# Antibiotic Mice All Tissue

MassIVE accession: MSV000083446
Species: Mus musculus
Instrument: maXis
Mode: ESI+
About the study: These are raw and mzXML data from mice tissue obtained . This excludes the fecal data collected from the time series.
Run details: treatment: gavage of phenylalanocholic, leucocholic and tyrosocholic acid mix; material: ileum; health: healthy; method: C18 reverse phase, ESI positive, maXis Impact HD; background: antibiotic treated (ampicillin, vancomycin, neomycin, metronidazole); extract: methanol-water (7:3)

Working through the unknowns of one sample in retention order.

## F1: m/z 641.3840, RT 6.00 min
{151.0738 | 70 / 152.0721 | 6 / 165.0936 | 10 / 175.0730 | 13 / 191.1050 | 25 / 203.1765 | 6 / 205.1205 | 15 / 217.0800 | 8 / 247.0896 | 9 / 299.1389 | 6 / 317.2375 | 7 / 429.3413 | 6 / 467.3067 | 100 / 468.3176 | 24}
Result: Tentative composition C34H57O11+. A better scan would help confirm this. Some main peaks are unassigned, so the spectrum may be mixed.

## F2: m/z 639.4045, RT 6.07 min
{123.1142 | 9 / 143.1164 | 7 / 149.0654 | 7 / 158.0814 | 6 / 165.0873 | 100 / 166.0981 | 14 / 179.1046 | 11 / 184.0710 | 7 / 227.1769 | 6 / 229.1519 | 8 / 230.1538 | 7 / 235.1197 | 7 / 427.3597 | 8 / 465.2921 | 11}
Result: The ion is C35H59O10+. A better scan would help confirm this. Some main peaks are unassigned, so the spectrum may be mixed.

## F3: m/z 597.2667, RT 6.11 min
{86.0969 | 7 <C5H12N+> / 97.0684 | 8 / 110.0730 | 11 / 120.0659 | 8 <C4H10NO3+> / 120.0842 | 10 / 125.0961 | 8 <C8H13O+> / 149.0561 | 7 <C4H9N2O4+> / 297.1200 | 53 / 298.1208 | 9 / 299.1292 | 14 / 311.1366 | 100 / 312.1329 | 19 <C17H18N3O3+> / 337.2539 | 9 / 597.2681 | 43 <C34H37N4O6+ precursor>}
Result: Tentative composition C34H37N4O6+. A better scan would help confirm this.

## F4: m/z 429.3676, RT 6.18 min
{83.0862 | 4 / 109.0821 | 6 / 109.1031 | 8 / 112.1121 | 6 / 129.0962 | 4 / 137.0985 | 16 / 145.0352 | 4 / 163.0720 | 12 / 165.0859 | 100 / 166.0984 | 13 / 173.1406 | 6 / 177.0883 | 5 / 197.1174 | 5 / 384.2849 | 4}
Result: The ion is C29H49O2+. A better scan would help confirm this. Some main peaks are unassigned, so the spectrum may be mixed.

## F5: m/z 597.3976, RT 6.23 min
{135.1169 | 15 <C10H15+> / 141.0159 | 100 / 147.1175 | 20 <C11H15+> / 163.1475 | 14 <C12H19+> / 175.1477 | 20 <C13H19+> / 189.1569 | 17 / 201.1637 | 22 <C15H21+> / 203.1799 | 22 <C15H23+> / 215.1786 | 27 <C16H23+> / 243.2079 | 37 <C18H27+> / 383.3224 | 15 / 385.3415 | 91 <C27H45O+> / 386.3479 | 33 / 561.3726 | 17 <C33H53O7+ (2 H2O lost)>}
Result: Ion C33H57O9+, likely [M+H]+ of C33H56O9; structure open. Likely class: Steroids and steroid derivatives.

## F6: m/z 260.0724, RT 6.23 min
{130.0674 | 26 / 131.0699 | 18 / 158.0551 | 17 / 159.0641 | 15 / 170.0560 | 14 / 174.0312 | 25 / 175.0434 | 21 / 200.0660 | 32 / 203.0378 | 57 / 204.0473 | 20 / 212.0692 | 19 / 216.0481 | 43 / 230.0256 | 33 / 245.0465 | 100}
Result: Precursor loses CH4S to 212.0692.

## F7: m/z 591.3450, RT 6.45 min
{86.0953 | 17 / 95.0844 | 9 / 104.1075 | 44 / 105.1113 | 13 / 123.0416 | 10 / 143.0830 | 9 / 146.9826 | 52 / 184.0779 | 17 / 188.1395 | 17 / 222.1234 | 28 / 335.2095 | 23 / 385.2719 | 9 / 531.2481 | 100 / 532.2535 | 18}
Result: By mass alone: 104.1075 C5H14NO+, 86.0953 C5H12N+. Possible markers: 104.1075 (choline), 86.0953 (leucine or isoleucine immonium).

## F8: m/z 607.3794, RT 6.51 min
{84.0842 | 6 / 151.0750 | 100 <C9H11O2+> / 157.1005 | 5 <C12H13+> / 165.0899 | 8 <C10H13O2+> / 175.0751 | 41 <C11H11O2+> / 176.0776 | 7 / 187.1419 | 6 / 191.1045 | 7 <C12H15O2+> / 217.0855 | 38 <C13H13O3+> / 247.0924 | 23 / 291.0828 | 22 <C15H15O6+> / 413.3403 | 5 <C28H45O2+ (C6H10O7 lost)> / 496.3486 | 8 / 497.3576 | 5 <C32H49O4+ (C2H6O5 lost)>}
Result: Tentative composition C34H55O9+. Another ion of the same compound would help confirm this.

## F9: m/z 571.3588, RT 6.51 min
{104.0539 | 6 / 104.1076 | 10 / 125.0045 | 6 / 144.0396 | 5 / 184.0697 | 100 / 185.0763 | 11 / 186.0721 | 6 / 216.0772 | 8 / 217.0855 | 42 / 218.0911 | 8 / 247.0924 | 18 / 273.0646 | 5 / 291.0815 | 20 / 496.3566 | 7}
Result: Tentative composition C30H53NO7P+. What was isolated is the M+1 isotope of that ion.

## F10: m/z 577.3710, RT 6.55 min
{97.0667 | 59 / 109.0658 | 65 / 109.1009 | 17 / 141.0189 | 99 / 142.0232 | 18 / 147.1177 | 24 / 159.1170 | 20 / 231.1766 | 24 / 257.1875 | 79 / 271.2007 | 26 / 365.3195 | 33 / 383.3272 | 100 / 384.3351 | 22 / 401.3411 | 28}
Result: Precursor loses C6H8O6 to 401.3411. By mass alone: 159.1170 C12H15+, 109.1009 C8H13+, 109.0658 C7H9O+.

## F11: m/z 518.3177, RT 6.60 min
{86.0973 | 23 <C5H12N+> / 104.1079 | 22 <C5H14NO+> / 110.0734 | 6 / 119.0850 | 7 <C9H11+> / 126.0240 | 8 / 131.0893 | 8 / 146.9818 | 33 <C2H5NaO4P+> / 182.0612 | 7 / 184.0721 | 100 / 185.0805 | 6 <C9H13O4+> / 206.0514 | 10 / 258.1082 | 8 / 313.2770 | 17 / 459.2494 | 14 <C21H41NaO7P+ (C3H9N lost)>}
Result: The ion is C24H50NNaO7P+. Likely class: Glycerophospholipids. A better scan would help confirm this.

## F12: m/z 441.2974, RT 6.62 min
{85.0294 | 10 <C4H5O2+> / 105.0684 | 10 <C8H9+> / 123.0794 | 8 <C8H11O+> / 135.0771 | 8 / 145.0993 | 11 <C11H13+> / 149.1263 | 10 / 151.0738 | 100 <C9H11O2+> / 152.0755 | 10 / 163.1146 | 13 / 163.1467 | 9 <C12H19+> / 165.0905 | 9 <C10H13O2+> / 177.0585 | 8 / 191.1082 | 13 / 303.2311 | 10 <C20H31O2+ (C8H10O2 lost)>}
Result: Tentative composition C28H41O4+.

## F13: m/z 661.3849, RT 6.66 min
{97.1031 | 5 / 104.1049 | 5 / 130.0639 | 4 / 159.0871 | 4 / 165.0900 | 14 <C10H13O2+> / 166.0933 | 12 / 226.1360 | 4 / 244.0894 | 4 / 301.2040 | 4 / 333.1937 | 4 / 351.2487 | 13 / 485.3581 | 100 <C29H50NaO4+ (C6H8O6 lost)> / 486.3682 | 31 / 487.3616 | 6}
Result: Ion C35H58NaO10+, likely [M+Na]+ of C35H58O10; structure open. A better scan would help confirm this.

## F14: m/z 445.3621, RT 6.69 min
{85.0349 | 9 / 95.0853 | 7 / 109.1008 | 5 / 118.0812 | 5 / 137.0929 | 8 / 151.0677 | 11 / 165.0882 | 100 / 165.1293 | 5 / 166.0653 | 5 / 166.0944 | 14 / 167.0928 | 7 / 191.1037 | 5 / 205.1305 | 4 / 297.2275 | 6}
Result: The ion is C29H49O3+. A better scan would help confirm this. Some main peaks are unassigned, so the spectrum may be mixed.

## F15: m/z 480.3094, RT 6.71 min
{98.9813 | 13 / 109.1043 | 9 / 121.0983 | 8 / 122.0256 | 11 / 123.1163 | 9 <C9H15+> / 124.0148 | 9 <C2H7NO3P+> / 135.1197 | 10 / 151.9867 | 15 / 209.1364 | 10 / 223.1448 | 10 <C10H24O3P+> / 308.2916 | 15 <C20H38NO+ (C3H9O6P lost)> / 339.2866 | 100 <C21H39O3+ (C2H8NO4P lost)> / 340.2864 | 42 / 358.2132 | 8}
Result: Tentatively the lipid LPE 18:1 (C23H46NO7P, [M+H]+).
